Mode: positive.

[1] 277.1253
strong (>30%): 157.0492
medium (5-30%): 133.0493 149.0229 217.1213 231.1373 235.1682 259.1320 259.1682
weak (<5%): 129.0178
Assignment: Likely Triethyl citrate, CCOC(=O)CC(O)(CC(=O)OCC)C(=O)OCC or a close isomer (C12H20O7, [M+H]+). Estimated probability 0.78. Retention 16.8 min.
Chance of each structure for C12H20O7 [M+H]+: Triethyl citrate, CCOC(=O)CC(O)(CC(=O)OCC)C(=O)OCC, p=0.30; diethyl 3-hydroxy-3-(2-methoxyacetyl)pentanedioate, CCOC(=O)CC(O)(CC(=O)OCC)C(=O)COC, p=0.03; something else, p=0.67
Assigned peaks: 129.0178 = C5H5O4+; 133.0493 = C5H9O4+; 149.0229 = C8H5O3+; 157.0492 = C7H9O4+

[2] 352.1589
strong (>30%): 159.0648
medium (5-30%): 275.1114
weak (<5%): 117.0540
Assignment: Tentatively [2-acetyloxy-3-(2,3-diacetyloxypropoxy)propyl] acetate, CC(=O)OCC(COCC(COC(C)=O)OC(C)=O)OC(C)=O or a related isomer (C14H22O9, [M+NH4]+). Estimated probability 0.51. Retention 16.6 min.
Chance of each structure for C14H22O9 [M+NH4]+: [2-acetyloxy-3-(2,3-diacetyloxypropoxy)propyl] acetate, CC(=O)OCC(COCC(COC(C)=O)OC(C)=O)OC(C)=O, p=0.27; CC(=O)OCC(COC(C)=O)OC(COC(C)=O)COC(C)=O, p=0.13; CC(=O)OCC(COC(C)=O)OCC(COC(C)=O)OC(C)=O, p=0.09; something else, p=0.51
Assigned peaks: 117.0540 = C5H9O3+; 159.0648 = C7H11O4+; 275.1114 = C12H19O7+

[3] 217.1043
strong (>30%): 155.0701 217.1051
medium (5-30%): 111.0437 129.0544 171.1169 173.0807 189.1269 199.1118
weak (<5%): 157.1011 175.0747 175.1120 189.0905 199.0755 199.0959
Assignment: Ion C10H17O5+, likely [M+H]+ of C10H16O5; structure open. Estimated probability 0.76. Retention 16.3 min.
Chance of each structure: Lactone G (AA-DEG), O=C1CCCCC(=O)OCCOCCO1 as [M+H]+, p=0.30; bis(2-hydroxyethyl) hexanedioate, O=C(CCCCC(=O)OCCO)OCCO as [M+H-H2O]+, p=0.06; something else, p=0.64
Assigned peaks: 111.0437 = C6H7O2+; 129.0544 = C6H9O3+; 155.0701 = C8H11O3+; 173.0807 = C8H13O4+; 199.0959 = C10H15O4+; 217.1051 = C10H17O5+ (precursor)

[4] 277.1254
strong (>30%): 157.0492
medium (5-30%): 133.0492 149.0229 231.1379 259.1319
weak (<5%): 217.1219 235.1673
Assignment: Likely Triethyl citrate, CCOC(=O)CC(O)(CC(=O)OCC)C(=O)OCC or a close isomer (C12H20O7, [M+H]+). Estimated probability 0.78. Retention 15.9 min.
Chance of each structure for C12H20O7 [M+H]+: Triethyl citrate, CCOC(=O)CC(O)(CC(=O)OCC)C(=O)OCC, p=0.30; diethyl 3-hydroxy-3-(2-methoxyacetyl)pentanedioate, CCOC(=O)CC(O)(CC(=O)OCC)C(=O)COC, p=0.03; something else, p=0.67
Assigned peaks: 133.0492 = C5H9O4+; 149.0229 = C8H5O3+; 157.0492 = C7H9O4+

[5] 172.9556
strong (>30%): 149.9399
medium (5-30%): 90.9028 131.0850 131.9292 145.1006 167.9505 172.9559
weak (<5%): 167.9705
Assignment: Likely inorganic or metal-containing ion. Estimated probability 0.80. Retention 16.5 min.

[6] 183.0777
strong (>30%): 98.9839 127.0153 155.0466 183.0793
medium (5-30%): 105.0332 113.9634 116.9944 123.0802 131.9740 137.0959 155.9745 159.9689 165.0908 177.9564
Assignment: Tentatively Triethyl phosphate, CCOP(=O)(OCC)OCC (C6H15O4P, [M+H]+). The call may need more than this one scan. Estimated probability 0.59. Retention 16.1 min.
Chance of each structure for C6H15O4P [M+H]+: Triethyl phosphate, CCOP(=O)(OCC)OCC, p=0.59; something else, p=0.41
Assigned peaks: 98.9839 = H4O4P+; 127.0153 = C2H8O4P+; 155.0466 = C4H12O4P+; 183.0793 = C6H16O4P+ (precursor)

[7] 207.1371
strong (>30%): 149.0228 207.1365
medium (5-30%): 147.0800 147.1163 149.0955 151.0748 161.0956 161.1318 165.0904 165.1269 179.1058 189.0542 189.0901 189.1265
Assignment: Composition C13H19O2+; not identified further. Estimated probability 1.00. Retention 16.6 min.
Assigned peaks: 147.0800 = C10H11O+; 147.1163 = C11H15+; 149.0955 = C10H13O+; 151.0748 = C9H11O2+; 161.0956 = C11H13O+; 161.1318 = C12H17+; 165.0904 = C10H13O2+; 165.1269 = C11H17O+; 179.1058 = C11H15O2+; 189.1265 = C13H17O+; 207.1365 = C13H19O2+ (precursor)

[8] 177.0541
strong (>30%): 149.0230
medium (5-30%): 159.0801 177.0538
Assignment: Best ion formula, uncertain: C10H9O3+. Estimated probability 0.57. Retention 15.9 min.
Chance of each structure for C10H10O4 [M+H-H2O]+: Monoethyl phthalate, CCOC(=O)c1ccccc1C(=O)O, p=0.12; something else, p=0.88
Assigned peaks: 149.0230 = C8H5O3+; 177.0538 = C10H9O3+ (precursor)

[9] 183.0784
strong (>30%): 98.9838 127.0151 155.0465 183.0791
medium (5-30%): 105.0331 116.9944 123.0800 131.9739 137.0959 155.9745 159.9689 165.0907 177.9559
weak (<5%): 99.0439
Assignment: Mass differences fit C2H4 to 155.0465, C4H8 to 127.0151. Retention 16.9 min.

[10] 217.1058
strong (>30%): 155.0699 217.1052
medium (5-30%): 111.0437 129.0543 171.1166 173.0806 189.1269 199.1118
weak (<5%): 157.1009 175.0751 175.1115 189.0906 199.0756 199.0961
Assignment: Best ion formula, uncertain: C10H17O5+. The call may need more than this one scan. Estimated probability 0.79. Retention 16.9 min.
Chance of each structure: bis(2-hydroxyethyl) hexanedioate, O=C(CCCCC(=O)OCCO)OCCO as [M+H-H2O]+, p=0.10; Lactone G (AA-DEG), O=C1CCCCC(=O)OCCOCCO1 as [M+H]+, p=0.10; 6-[2-(2-hydroxyethoxy)ethoxy]-6-oxohexanoic acid, O=C(O)CCCCC(=O)OCCOCCO as [M+H-H2O]+, p=0.07; something else, p=0.73
Assigned peaks: 111.0437 = C6H7O2+; 129.0543 = C6H9O3+; 155.0699 = C8H11O3+; 173.0806 = C8H13O4+; 199.0961 = C10H15O4+; 217.1052 = C10H17O5+ (precursor)

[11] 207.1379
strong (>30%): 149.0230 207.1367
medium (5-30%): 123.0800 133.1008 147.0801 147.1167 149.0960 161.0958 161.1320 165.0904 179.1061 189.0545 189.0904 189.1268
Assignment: Composition C13H19O2+; not identified further. Estimated probability 1.00. Retention 16.0 min.
Assigned peaks: 123.0800 = C8H11O+; 133.1008 = C10H13+; 147.0801 = C10H11O+; 147.1167 = C11H15+; 149.0960 = C10H13O+; 161.0958 = C11H13O+; 161.1320 = C12H17+; 165.0904 = C10H13O2+; 179.1061 = C11H15O2+; 189.1268 = C13H17O+; 207.1367 = C13H19O2+ (precursor)

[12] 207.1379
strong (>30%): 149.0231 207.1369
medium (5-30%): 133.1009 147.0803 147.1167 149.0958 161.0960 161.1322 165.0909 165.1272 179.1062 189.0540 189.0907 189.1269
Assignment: Composition C13H19O2+; not identified further. Estimated probability 1.00. Retention 15.7 min.
Assigned peaks: 133.1009 = C10H13+; 147.0803 = C10H11O+; 147.1167 = C11H15+; 149.0958 = C10H13O+; 161.0960 = C11H13O+; 161.1322 = C12H17+; 165.0909 = C10H13O2+; 165.1272 = C11H17O+; 179.1062 = C11H15O2+; 189.1269 = C13H17O+; 207.1369 = C13H19O2+ (precursor)

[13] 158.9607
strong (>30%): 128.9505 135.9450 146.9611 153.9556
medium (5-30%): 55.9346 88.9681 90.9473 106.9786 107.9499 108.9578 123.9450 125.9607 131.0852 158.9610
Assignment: Likely inorganic or metal-containing ion. Estimated probability 0.80. Retention 16.8 min.

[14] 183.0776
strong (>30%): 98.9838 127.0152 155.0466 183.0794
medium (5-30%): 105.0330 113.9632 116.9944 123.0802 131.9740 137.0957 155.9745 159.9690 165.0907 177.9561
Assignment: Tentatively Triethyl phosphate, CCOP(=O)(OCC)OCC (C6H15O4P, [M+H]+). Likely class: Organic phosphoric acids and derivatives. Estimated probability 0.70. Retention 15.6 min.
Chance of each structure for C6H15O4P [M+H]+: Triethyl phosphate, CCOP(=O)(OCC)OCC, p=0.70; something else, p=0.30
Assigned peaks: 98.9838 = H4O4P+; 127.0152 = C2H8O4P+; 155.0466 = C4H12O4P+; 183.0794 = C6H16O4P+ (precursor)

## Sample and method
Mass spectrometer: LTQ Orbitrap Elite
Run type: pooled QC
Project: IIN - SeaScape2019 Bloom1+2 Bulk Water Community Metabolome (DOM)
